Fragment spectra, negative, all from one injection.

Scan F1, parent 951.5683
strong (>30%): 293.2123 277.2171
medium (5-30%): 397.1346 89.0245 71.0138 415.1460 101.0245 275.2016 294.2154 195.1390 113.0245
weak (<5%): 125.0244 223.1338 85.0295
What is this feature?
Low-mass fragments fit 113.0245 C5H5O3-, 101.0245 C4H5O3-, 89.0245 C3H5O3-, 71.0138 C3H3O2-. Possible markers: 89.0245 (lactate). Collision energy 27.5.

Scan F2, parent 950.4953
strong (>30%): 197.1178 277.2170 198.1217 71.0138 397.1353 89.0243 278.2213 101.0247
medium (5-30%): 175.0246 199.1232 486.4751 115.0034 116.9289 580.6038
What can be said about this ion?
Low-mass fragments fit 101.0247 C4H5O3-, 89.0243 C3H5O3-, 71.0138 C3H3O2-. Possible markers: 89.0243 (lactate). Collision energy 27.5.

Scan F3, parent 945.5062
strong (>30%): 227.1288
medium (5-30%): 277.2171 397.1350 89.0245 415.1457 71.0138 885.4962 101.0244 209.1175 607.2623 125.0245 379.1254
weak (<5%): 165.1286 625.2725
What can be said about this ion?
Ion formula probably C47H77O19-. Collision energy 27.5.
Fragment ions: m/z 625.2725 C27H45O16-; m/z 607.2623 C27H43O15-; m/z 415.1457 C15H27O13-; m/z 397.1350 C15H25O12-; m/z 379.1254 C15H23O11-; m/z 277.2171 C18H29O2-; m/z 227.1288 C12H19O4-; m/z 165.1286 C11H17O-; m/z 125.0245 C6H5O3-; m/z 101.0244 C4H5O3-; m/z 89.0245 C3H5O3-; m/z 71.0138 C3H3O2-

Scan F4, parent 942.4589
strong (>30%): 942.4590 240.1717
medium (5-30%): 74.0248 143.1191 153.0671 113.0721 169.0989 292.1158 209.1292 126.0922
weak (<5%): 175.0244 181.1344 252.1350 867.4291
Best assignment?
Low-mass fragments fit 169.0989 C8H13N2O2-, 153.0671 C7H9N2O2-, 143.1191 C7H15N2O-, 126.0922 C7H12NO-, 113.0721 C5H9N2O-, 74.0248 C2H4NO2-. Possible markers: 74.0248 (glycinate). Collision energy 27.5.

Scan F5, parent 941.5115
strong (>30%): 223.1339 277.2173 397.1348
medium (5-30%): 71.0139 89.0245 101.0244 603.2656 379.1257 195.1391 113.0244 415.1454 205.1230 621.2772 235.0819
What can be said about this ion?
Low-mass fragments fit 113.0244 C5H5O3-, 101.0244 C4H5O3-, 89.0245 C3H5O3-, 71.0139 C3H3O2-. Possible markers: 89.0245 (lactate). Collision energy 27.5.

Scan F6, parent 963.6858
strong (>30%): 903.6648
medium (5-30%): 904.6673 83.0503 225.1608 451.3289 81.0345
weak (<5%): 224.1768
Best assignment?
[M+CH3COO]- of C48H88N8O8; best candidate, uncertain: O=C1CCCCC(=O)NCCCCCCNC(=O)CCCCC(=O)NCCCCCCNC(=O)CCCCC(=O)NCCCCCCNC(=O)CCCCC(=O)NCCCCCCN1. Collision energy 27.5.
Fragment ions: m/z 903.6648 C48H87N8O8-; m/z 225.1608 C12H21N2O2-; m/z 83.0503 C5H7O-; m/z 81.0345 C5H5O-
Possible structures for C48H88N8O8 [M+CH3COO]- (probability): O=C1CCCCC(=O)NCCCCCCNC(=O)CCCCC(=O)NCCCCCCNC(=O)CCCCC(=O)NCCCCCCNC(=O)CCCCC(=O)NCCCCCCN1 (68%); something else (32%)

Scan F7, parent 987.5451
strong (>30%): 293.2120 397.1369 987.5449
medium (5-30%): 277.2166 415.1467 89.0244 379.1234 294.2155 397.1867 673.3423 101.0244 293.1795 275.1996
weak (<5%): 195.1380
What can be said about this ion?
Low-mass fragments fit 101.0244 C4H5O3-, 89.0244 C3H5O3-. Collision energy 27.5.

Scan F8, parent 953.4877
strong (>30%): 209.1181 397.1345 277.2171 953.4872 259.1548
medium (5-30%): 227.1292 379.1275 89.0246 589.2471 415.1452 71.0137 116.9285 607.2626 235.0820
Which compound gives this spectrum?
Low-mass fragments fit 89.0246 C3H5O3-, 71.0137 C3H3O2-. Possible markers: 89.0246 (lactate). Collision energy 27.5.

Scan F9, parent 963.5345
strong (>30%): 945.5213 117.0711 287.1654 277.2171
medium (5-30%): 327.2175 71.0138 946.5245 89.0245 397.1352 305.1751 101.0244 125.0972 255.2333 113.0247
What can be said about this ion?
Low-mass fragments fit 125.0972 C8H13O-, 117.0711 C9H9-, 113.0247 C5H5O3-, 101.0244 C4H5O3-, 89.0245 C3H5O3-, 71.0138 C3H3O2-. Collision energy 27.5.

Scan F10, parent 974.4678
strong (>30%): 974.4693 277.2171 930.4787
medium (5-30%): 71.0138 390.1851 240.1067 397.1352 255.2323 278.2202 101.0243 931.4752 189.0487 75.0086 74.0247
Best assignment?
Precursor loses CO2 to 930.4787. Low-mass fragments fit 101.0243 C4H5O3-, 75.0086 C2H3O3-, 74.0247 C2H4NO2-, 71.0138 C3H3O2-. Collision energy 27.5.

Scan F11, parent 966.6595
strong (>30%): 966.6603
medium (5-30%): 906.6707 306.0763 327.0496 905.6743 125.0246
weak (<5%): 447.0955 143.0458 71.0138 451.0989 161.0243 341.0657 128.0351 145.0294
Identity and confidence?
Low-mass fragments fit 128.0351 C5H6NO3-, 125.0246 C6H5O3-, 71.0138 C3H3O2-. Collision energy 27.5.

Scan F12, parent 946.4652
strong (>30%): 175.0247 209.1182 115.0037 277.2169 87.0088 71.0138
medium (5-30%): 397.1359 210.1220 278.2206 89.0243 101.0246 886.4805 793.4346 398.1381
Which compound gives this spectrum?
Low-mass fragments fit 115.0037 C4H3O4-, 101.0246 C4H5O3-, 89.0243 C3H5O3-, 87.0088 C3H3O3-, 71.0138 C3H3O2-. Collision energy 27.5.

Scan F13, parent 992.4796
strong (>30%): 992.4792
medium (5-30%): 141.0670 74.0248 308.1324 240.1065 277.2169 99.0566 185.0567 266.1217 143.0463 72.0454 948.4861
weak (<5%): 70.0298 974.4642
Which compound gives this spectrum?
Low-mass fragments fit 143.0463 C5H7N2O3-, 141.0670 C6H9N2O2-, 99.0566 C4H7N2O-, 74.0248 C2H4NO2-, 72.0454 C3H6NO-, 70.0298 C3H4NO-. Possible markers: 74.0248 (glycinate). Collision energy 27.5.

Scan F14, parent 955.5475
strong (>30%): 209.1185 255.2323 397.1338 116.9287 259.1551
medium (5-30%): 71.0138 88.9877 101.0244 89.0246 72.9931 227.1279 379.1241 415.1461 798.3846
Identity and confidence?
Low-mass fragments fit 101.0244 C4H5O3-, 89.0246 C3H5O3-, 72.9931 C2HO3-, 71.0138 C3H3O2-. Possible markers: 89.0246 (lactate). Collision energy 27.5.

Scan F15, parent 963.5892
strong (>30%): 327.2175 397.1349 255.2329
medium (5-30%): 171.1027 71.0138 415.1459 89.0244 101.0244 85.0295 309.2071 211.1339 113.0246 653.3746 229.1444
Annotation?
Low-mass fragments fit 171.1027 C9H15O3-, 113.0246 C5H5O3-, 101.0244 C4H5O3-, 89.0244 C3H5O3-, 85.0295 C4H5O2-, 71.0138 C3H3O2-. Collision energy 27.5.

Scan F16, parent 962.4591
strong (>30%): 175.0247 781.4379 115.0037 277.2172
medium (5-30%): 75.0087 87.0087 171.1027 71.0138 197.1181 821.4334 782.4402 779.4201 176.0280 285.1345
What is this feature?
Low-mass fragments fit 171.1027 C9H15O3-, 115.0037 C4H3O4-, 87.0087 C3H3O3-, 75.0087 C2H3O3-, 71.0138 C3H3O2-. Collision energy 27.5.

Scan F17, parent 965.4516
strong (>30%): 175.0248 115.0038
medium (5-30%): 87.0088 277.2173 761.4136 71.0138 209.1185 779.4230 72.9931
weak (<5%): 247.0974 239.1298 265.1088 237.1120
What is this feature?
Low-mass fragments fit 115.0038 C4H3O4-, 87.0088 C3H3O3-, 72.9931 C2HO3-, 71.0138 C3H3O2-. Collision energy 27.5.

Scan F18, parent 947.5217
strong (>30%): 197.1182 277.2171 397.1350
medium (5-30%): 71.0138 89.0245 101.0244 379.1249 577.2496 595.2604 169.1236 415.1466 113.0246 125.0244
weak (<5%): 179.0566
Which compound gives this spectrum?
Ion formula probably C47H79O19-. Collision energy 27.5.
Fragment ions: m/z 595.2604 C26H43O15-; m/z 577.2496 C26H41O14-; m/z 415.1466 C15H27O13-; m/z 397.1350 C15H25O12-; m/z 379.1249 C15H23O11-; m/z 277.2171 C18H29O2-; m/z 197.1182 C11H17O3-; m/z 179.0566 C6H11O6-; m/z 169.1236 C10H17O2-; m/z 125.0244 C6H5O3-; m/z 113.0246 C5H5O3-; m/z 101.0244 C4H5O3-; m/z 89.0245 C3H5O3-; m/z 71.0138 C3H3O2-

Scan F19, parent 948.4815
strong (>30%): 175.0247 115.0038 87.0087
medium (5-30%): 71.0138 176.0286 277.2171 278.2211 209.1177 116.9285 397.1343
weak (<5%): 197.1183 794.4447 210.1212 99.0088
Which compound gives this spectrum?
Low-mass fragments fit 115.0038 C4H3O4-, 87.0087 C3H3O3-, 71.0138 C3H3O2-. Collision energy 27.5.

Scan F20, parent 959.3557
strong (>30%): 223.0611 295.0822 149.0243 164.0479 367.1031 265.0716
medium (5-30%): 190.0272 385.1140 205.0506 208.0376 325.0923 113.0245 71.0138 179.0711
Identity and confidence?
Low-mass fragments fit 149.0243 C8H5O3-, 113.0245 C5H5O3-, 71.0138 C3H3O2-. Collision energy 27.5.

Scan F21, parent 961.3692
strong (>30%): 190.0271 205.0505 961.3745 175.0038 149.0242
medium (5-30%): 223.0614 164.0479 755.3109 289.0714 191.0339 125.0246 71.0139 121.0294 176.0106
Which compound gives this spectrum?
Low-mass fragments fit 149.0242 C8H5O3-, 125.0246 C6H5O3-, 121.0294 C7H5O2-, 71.0139 C3H3O2-. Collision energy 27.5.

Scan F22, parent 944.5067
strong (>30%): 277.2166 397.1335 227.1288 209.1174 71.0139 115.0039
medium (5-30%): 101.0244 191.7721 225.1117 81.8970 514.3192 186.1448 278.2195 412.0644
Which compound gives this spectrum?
Low-mass fragments fit 115.0039 C4H3O4-, 101.0244 C4H5O3-, 71.0139 C3H3O2-. Collision energy 27.5.

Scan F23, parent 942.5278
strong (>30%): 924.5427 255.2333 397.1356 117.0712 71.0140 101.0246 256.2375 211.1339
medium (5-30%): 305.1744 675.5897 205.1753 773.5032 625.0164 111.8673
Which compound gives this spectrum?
Low-mass fragments fit 117.0712 C9H9-, 101.0246 C4H5O3-, 71.0140 C3H3O2-. Collision energy 27.5.

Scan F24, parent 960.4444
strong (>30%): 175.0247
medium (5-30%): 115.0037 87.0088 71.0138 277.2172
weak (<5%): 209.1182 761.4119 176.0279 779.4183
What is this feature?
Low-mass fragments fit 115.0037 C4H3O4-, 87.0088 C3H3O3-, 71.0138 C3H3O2-. Collision energy 27.5.

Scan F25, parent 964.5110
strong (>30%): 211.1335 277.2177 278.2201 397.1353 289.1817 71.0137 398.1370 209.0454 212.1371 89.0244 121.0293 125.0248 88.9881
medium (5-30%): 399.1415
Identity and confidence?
Low-mass fragments fit 125.0248 C6H5O3-, 121.0293 C7H5O2-, 89.0244 C3H5O3-, 71.0137 C3H3O2-. Possible markers: 89.0244 (lactate). Collision energy 27.5.

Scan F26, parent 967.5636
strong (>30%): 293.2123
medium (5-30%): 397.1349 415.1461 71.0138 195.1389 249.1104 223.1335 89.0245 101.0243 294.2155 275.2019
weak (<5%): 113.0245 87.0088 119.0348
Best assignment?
Low-mass fragments fit 101.0243 C4H5O3-, 89.0245 C3H5O3-, 71.0138 C3H3O2-. Collision energy 27.5.

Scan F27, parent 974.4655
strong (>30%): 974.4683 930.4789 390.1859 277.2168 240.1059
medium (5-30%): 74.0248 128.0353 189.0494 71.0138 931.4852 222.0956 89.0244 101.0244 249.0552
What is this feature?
Precursor loses CO2 to 930.4789. Low-mass fragments fit 128.0353 C5H6NO3-, 101.0244 C4H5O3-, 89.0244 C3H5O3-, 74.0248 C2H4NO2-, 71.0138 C3H3O2-. Possible markers: 74.0248 (glycinate). Collision energy 27.5.

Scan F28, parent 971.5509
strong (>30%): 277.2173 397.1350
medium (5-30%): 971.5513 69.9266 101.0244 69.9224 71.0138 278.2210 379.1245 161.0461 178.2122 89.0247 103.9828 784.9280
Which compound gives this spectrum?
Low-mass fragments fit 161.0461 C6H9O5-, 101.0244 C4H5O3-, 89.0247 C3H5O3-, 71.0138 C3H3O2-. Collision energy 27.5.

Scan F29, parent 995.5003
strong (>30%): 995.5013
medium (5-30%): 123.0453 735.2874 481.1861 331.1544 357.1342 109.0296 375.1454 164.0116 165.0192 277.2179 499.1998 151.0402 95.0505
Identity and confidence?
Low-mass fragments fit 165.0192 C8H5O4-, 123.0453 C7H7O2-, 109.0296 C6H5O2-, 95.0505 C6H7O-. Collision energy 27.5.

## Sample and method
Species named by the depositors: Tamarindus indica
Instrument: Q Exactive
Project: Reference metabolome of Tamarindus indica, several tissues, redundant spectra removed
